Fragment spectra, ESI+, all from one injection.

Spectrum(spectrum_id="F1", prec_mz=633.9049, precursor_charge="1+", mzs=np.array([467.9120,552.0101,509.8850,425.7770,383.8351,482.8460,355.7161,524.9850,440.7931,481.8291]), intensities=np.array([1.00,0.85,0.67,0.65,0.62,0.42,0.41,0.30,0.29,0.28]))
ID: Reads as inorganic or metal-containing ion. It comes off at 53.9 min.

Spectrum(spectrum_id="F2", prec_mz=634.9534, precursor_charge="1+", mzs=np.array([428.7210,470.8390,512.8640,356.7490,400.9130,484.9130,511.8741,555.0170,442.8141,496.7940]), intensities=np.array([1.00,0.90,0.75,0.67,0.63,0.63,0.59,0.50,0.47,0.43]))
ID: Reads as inorganic or metal-containing ion. It comes off at 53.9 min.

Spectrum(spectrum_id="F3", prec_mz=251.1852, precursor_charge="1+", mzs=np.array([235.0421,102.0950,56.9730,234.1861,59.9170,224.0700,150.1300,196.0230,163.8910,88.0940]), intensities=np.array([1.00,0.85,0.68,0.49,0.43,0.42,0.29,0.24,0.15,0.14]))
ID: Tentative composition C12H27O5+. Another ion of the same compound would help confirm this. Much of the strong signal is not assigned to this ion. It comes off at 53.9 min.

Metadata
Organism: Homo sapiens
MS platform: Orbitrap Eclipse
This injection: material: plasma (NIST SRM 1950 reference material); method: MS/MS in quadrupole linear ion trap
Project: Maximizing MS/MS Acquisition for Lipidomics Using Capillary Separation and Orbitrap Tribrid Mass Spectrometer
Keywords: lipidomics, nanoLC, tribrid instrument
